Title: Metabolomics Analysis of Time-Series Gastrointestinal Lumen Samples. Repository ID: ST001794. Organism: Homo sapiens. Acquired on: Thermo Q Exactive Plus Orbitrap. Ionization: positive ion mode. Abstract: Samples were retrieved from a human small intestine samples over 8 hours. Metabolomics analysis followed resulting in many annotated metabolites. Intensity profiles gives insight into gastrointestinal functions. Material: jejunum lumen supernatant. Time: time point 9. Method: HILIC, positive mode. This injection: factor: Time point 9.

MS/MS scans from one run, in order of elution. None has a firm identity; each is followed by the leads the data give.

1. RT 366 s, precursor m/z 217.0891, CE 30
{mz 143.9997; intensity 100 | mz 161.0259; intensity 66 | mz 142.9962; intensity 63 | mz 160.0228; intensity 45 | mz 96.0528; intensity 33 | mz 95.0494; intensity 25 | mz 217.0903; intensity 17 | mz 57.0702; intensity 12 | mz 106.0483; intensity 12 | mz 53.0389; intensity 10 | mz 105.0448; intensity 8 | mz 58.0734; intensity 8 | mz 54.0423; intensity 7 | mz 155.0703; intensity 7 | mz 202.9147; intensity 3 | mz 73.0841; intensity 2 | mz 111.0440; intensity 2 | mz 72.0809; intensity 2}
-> Likely magnesium adduct ion: MgC4H16N3O4Na+. Confidence 0.55.

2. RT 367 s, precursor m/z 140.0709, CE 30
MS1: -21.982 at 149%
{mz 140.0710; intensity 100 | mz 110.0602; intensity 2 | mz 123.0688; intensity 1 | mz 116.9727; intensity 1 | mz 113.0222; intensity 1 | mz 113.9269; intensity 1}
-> Neutral losses: CH2O to 110.0602. Likely formula C7H9NO2 ([M+H]+, ion C7H10NO2+). Confidence 0.71.

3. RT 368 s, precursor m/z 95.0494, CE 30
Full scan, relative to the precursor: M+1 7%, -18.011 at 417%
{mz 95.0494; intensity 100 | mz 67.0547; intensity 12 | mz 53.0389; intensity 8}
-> Neutral losses: CO to 67.0547, C2H2O to 53.0389. Fragment formulas: 67.0547 C5H7+, 53.0389 C4H5+. Likely formula C6H6O ([M+H]+, ion C6H7O+). Confidence 0.86.
Candidates for C6H6O [M+H]+, with the chance of each: Phenol, Oc1ccccc1, p=41%; bicyclo[2.2.0]hex-5-en-2-one, O=C1CC2C=CC12, p=4%; none of these, p=55%

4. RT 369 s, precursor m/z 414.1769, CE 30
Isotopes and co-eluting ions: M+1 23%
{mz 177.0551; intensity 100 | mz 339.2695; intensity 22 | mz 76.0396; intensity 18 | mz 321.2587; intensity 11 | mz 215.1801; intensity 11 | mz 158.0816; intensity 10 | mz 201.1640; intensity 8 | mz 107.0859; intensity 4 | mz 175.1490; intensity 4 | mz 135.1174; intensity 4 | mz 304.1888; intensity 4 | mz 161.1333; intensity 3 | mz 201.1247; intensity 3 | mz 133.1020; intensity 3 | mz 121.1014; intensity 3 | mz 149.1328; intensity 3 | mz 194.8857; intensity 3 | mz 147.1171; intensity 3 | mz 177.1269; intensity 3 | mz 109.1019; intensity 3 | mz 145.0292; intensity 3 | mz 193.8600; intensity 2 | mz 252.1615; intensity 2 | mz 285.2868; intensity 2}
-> Tentative composition C19H28NO9+. A better scan would help confirm this. Confidence 0.78.

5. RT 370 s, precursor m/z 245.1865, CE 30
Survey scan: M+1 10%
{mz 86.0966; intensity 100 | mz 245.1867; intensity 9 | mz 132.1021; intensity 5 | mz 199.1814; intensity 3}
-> Fragments: 132.1021 C6H14NO2+, 86.0966 C5H12N+. Tentatively Leucylleucine, CC(C)CC(N)C(=O)NC(CC(C)C)C(=O)O or a related isomer (C12H24N2O3, [M+H]+). Class: Carboxylic acids and derivatives. Confidence 0.53.
Candidates for C12H24N2O3 [M+H]+, with the chance of each: Leucylleucine, CC(C)CC(N)C(=O)NC(CC(C)C)C(=O)O, p=53%; H-Leu-Ile-OH, CCC(C)C(NC(=O)C(N)CC(C)C)C(=O)O, p=7%; H-Ile-Leu-OH, CCC(C)C(N)C(=O)NC(CC(C)C)C(=O)O, p=4%; none of these, p=36%

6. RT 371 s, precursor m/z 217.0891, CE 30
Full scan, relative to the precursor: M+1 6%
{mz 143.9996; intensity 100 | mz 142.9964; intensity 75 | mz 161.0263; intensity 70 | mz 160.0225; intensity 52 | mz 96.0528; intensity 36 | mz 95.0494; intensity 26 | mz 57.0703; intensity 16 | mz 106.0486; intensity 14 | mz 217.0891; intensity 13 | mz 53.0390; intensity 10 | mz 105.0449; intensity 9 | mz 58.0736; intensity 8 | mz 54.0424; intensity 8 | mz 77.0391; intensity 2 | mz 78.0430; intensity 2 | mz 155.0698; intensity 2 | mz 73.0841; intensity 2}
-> Likely magnesium adduct ion: MgC4H16N3O4Na+. Confidence 0.55.

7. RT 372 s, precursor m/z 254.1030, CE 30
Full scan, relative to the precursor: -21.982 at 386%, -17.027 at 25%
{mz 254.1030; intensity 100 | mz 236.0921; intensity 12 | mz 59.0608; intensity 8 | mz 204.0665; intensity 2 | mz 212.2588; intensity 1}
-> Neutral losses: H2O to 236.0921. Fragment formulas: 236.0921 C12H14NO4+, 204.0665 C11H10NO3+. Tentative composition C12H16NO5+. Confidence 0.59.

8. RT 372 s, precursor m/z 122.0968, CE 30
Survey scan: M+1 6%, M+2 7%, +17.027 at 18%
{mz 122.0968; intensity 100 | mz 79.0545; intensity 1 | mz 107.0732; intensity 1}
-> Likely formula C8H11N ([M+H]+, ion C8H12N+). A better scan would help confirm this. Confidence 0.78.
Candidates for C8H11N [M+H]+, with the chance of each: 2,4,6-Trimethylpyridine, Cc1cc(C)nc(C)c1, p=35%; none of these, p=65%

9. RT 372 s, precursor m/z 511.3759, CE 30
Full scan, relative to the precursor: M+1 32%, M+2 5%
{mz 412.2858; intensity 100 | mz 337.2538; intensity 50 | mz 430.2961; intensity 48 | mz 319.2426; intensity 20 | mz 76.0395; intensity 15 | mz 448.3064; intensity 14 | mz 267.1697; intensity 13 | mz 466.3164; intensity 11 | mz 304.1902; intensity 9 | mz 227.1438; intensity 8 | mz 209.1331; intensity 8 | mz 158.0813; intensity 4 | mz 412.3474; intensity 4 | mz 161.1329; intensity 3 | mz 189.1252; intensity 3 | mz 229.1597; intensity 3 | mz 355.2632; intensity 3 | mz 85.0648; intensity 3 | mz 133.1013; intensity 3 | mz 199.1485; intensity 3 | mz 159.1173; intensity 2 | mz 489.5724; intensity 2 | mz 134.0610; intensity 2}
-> Fragment formulas: 448.3064 C26H42NO5+, 430.2961 C26H40NO4+, 412.2858 C26H38NO3+, 76.0395 C2H6NO2+. Likely formula C28H47NO6 ([M+NH4]+, ion C28H51N2O6+). Class: Steroids and steroid derivatives. Confidence 0.83.
Candidates for C28H47NO6 [M+NH4]+, with the chance of each: CCOC(=O)CNC(=O)CCC(C)C1CCC2C3C(O)CC4CC(O)CCC4(C)C3CC(O)C12C, p=30%; none of these, p=70%

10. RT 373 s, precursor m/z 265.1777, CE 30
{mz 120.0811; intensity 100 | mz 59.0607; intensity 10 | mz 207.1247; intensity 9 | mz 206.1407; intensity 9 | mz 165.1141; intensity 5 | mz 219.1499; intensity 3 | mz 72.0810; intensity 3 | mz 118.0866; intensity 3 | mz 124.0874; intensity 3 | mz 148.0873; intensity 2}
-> Tentative composition C12H21N6O+. Another ion of the same compound would help confirm this. Confidence 0.60. The spectrum may be mixed.

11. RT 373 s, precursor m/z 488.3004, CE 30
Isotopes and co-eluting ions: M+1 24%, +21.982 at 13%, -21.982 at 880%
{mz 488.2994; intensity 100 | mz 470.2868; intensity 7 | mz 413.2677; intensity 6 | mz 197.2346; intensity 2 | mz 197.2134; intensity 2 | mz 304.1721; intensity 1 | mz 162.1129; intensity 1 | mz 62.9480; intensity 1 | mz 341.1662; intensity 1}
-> Neutral losses: C2H5NO2 to 413.2677. Main product ions: 413.2677 C24H38NaO4+, 162.1129 C7H16NO3+. Tentative composition C26H43NNaO6+.

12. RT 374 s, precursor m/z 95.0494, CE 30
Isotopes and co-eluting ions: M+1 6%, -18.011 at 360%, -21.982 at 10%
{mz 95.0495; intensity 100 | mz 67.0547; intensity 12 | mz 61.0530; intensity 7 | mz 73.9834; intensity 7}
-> Neutral losses: CO to 67.0547. Tentative composition C6H7O+.

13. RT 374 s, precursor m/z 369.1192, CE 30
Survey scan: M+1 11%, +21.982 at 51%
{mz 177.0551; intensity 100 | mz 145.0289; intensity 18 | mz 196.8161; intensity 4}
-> Fragment formulas: 177.0551 C10H9O3+, 145.0289 C9H5O2+. Likely 3-O-Feruloylquinic acid, COc1cc(C=CC(=O)OC2CC(O)(C(=O)O)CC(O)C2O)ccc1O or a close isomer (C17H20O9, [M+H]+). Confidence 0.75.
Candidates for C17H20O9 [M+H]+, with the chance of each: 3-O-Feruloylquinic acid, COc1cc(C=CC(=O)OC2CC(O)(C(=O)O)CC(O)C2O)ccc1O, p=21%; none of these, p=79%

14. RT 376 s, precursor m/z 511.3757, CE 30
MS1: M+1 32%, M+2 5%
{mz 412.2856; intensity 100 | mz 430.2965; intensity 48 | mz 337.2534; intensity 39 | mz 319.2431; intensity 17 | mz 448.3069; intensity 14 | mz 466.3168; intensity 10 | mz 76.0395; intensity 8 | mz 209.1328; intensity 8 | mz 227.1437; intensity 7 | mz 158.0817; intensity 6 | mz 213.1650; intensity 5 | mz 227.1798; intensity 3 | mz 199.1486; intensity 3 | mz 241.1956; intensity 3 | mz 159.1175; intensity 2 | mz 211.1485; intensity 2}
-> Assigned ions: 466.3168 C26H44NO6+, 448.3069 C26H42NO5+, 430.2965 C26H40NO4+, 412.2856 C26H38NO3+. Likely formula C28H47NO6 ([M+NH4]+, ion C28H51N2O6+). Class: Steroids and steroid derivatives. Confidence 0.84.
Candidates for C28H47NO6 [M+NH4]+, with the chance of each: CCOC(=O)CNC(=O)CCC(C)C1CCC2C3C(O)CC4CC(O)CCC4(C)C3CC(O)C12C, p=30%; none of these, p=70%

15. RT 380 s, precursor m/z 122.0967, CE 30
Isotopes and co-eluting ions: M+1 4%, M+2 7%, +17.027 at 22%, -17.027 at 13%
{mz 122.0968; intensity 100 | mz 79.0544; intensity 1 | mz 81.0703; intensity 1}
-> Composition C8H12N+; not identified further. A better scan would help confirm this. Confidence 0.98.

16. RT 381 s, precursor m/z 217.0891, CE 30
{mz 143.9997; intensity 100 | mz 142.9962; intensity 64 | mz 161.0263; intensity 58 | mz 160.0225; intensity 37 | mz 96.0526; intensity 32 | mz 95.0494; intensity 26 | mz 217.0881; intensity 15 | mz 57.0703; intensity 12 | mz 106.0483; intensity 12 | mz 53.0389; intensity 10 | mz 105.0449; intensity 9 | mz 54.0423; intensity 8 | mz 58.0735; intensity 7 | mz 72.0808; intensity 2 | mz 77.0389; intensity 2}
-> Likely magnesium adduct ion: MgC4H16N3O4Na+. Confidence 0.55.
